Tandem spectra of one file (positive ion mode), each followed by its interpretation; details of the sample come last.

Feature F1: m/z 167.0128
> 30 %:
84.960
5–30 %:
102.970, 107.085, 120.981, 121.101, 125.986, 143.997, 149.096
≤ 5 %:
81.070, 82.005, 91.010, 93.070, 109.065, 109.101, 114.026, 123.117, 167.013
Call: Reads as inorganic or metal-containing ion. Retention 7.0 min.

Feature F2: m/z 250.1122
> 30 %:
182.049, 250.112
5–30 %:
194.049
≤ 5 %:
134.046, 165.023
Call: Neutral losses: C4H8 to 194.049, C5H8 to 182.049. Peaks explained: 194.049 C7H8N5S+, 182.049 C6H8N5S+. [M+H]+ of C11H15N5S; best candidate, uncertain: N-(3-methylbut-2-enyl)-2-methylsulfanyl-7H-purin-6-amine, CSc1nc(NCC=C(C)C)c2[nH]cnc2n1. Retention 7.1 min.
Structure candidates for C11H15N5S [M+H]+, most likely first: N-(3-methylbut-2-enyl)-2-methylsulfanyl-7H-purin-6-amine, CSc1nc(NCC=C(C)C)c2[nH]cnc2n1: 0.61; not listed: 0.39

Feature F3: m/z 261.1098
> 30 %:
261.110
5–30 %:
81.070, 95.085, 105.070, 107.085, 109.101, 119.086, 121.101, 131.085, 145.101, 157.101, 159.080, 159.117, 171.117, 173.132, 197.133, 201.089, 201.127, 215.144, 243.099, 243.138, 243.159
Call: Neutral losses: H2O to 243.099, C2H4O2 to 201.089. Ion C13H18NaO4+, likely [M+Na]+ of C13H18O4; structure open. Retention 7.1 min.

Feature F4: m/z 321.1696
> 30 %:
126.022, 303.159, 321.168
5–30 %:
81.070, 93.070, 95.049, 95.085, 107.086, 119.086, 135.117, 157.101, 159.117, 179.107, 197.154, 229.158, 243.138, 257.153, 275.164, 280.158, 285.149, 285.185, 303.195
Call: Neutral losses: H2O to 303.159, 2 H2O to 285.149, CH2O2 to 275.164, CH2O2 + H2O to 257.153. Ion C18H25O5+, likely [M+H]+ of C18H24O5; structure open. This scan alone may not settle the call. Retention 7.2 min.

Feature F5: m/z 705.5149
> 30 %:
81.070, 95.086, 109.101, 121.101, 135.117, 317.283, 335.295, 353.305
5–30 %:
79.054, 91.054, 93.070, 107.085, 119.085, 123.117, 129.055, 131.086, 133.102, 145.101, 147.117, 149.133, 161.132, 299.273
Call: Low-mass fragments fit 121.101 C9H13+, 95.086 C7H11+, 81.070 C6H9+. Ranked ion formulas (unconfirmed): C38H73O11+ (score 0.82, explains 100%). If right, neutral C38H72O11, [M+H]+. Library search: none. Retention 7.2 min.

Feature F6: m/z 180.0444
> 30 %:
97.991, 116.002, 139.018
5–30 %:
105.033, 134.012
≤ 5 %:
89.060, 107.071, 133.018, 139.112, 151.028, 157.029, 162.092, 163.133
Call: Likely calcium adduct ion: CaC6H10N3O+. Retention 7.3 min.

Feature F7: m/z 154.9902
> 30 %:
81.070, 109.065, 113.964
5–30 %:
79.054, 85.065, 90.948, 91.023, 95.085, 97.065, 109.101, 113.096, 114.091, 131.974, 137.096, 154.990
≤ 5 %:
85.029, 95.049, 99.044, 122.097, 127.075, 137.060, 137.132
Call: Likely iron adduct ion: FeC4H7N2O+. This scan alone may not settle the call. Retention 7.3 min.

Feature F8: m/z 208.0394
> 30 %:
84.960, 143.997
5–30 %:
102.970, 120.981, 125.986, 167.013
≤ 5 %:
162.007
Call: Likely calcium adduct ion: CaC7H10N3O2+. Retention 7.4 min.

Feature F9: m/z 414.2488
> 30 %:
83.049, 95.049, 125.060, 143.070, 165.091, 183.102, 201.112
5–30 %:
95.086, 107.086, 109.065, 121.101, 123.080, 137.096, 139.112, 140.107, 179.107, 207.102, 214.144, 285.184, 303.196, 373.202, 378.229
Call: Fragment formulas: 183.102 C10H15O3+, 165.091 C10H13O2+. Ion C21H36NO7+, likely [M+H]+ of C21H35NO7; structure open. Retention 7.4 min.

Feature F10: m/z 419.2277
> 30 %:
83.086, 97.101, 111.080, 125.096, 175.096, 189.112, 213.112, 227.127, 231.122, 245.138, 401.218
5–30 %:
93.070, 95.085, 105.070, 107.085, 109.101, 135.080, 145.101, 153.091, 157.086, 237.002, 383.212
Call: Tentative composition C20H35O9+. Retention 7.5 min.

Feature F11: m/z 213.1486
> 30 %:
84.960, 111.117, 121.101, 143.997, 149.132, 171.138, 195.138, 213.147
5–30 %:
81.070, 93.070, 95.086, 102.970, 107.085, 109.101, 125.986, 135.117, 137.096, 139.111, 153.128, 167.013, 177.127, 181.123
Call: Neutral losses: H2O to 195.138, 2 H2O to 177.127, C2H2O to 171.138, CH2O2 + H2O to 149.132. Ion C12H21O3+, likely [M+H]+ of C12H20O3; structure open. Retention 7.5 min.

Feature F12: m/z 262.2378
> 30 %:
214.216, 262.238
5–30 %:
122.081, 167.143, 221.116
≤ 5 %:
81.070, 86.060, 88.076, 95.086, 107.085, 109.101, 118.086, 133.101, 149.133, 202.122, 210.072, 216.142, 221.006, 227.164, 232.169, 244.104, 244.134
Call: Tentative composition C14H32NO3+. Another ion of the same compound would help confirm this. Retention 7.5 min.

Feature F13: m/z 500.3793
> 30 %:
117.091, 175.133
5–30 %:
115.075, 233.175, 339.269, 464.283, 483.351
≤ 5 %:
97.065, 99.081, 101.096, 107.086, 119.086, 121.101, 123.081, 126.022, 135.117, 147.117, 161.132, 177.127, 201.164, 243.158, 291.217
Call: Assigned ions: 233.175 C12H25O4+, 175.133 C9H19O3+, 117.091 C6H13O2+, 115.075 C6H11O2+. [M+NH4]+ of C24H50O9; probably PPG (8), CC(O)COC(C)COC(C)COC(C)COC(C)COC(C)COC(C)COC(C)CO or a near isomer. Likely class: Organooxygen compounds. Retention 7.7 min.
Structure candidates for C24H50O9 [M+NH4]+, most likely first: PPG (8), CC(O)COC(C)COC(C)COC(C)COC(C)COC(C)COC(C)COC(C)CO: 0.20; not listed: 0.80

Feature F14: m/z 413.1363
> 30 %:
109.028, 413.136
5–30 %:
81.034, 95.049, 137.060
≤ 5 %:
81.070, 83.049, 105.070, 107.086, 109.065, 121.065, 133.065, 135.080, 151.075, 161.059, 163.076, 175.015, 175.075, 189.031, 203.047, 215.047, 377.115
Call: Ranked ion formulas (unconfirmed): C19H26O8P+ (score 0.76, explains 100%); C20H26ClO7+ (score 0.16, explains 100%). If right, neutral C19H25O8P, [M+H]+. If C19H26O8P+: assigned ions: 137.060 C8H9O2+, 109.028 C6H5O2+, 95.049 C6H7O+, 81.034 C5H5O+. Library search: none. Retention 7.7 min.

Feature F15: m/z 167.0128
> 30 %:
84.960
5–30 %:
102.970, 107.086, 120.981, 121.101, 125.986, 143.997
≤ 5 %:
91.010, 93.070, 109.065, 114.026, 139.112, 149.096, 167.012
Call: Reads as inorganic or metal-containing ion. Retention 7.7 min.

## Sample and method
Source given for the study: environmental samples
Acquired on: Q Exactive
Preparation in this study: PPL solid-phase extraction of seawater DOM acidified to different pH; non-targeted LC-MS/MS on Q Exactive.
Run details: material: seawater dissolved organic matter; setting: coastal pier, seawater; extract: PPL solid-phase extraction at pH 6; treatment: sample pH 6 before extraction
Study: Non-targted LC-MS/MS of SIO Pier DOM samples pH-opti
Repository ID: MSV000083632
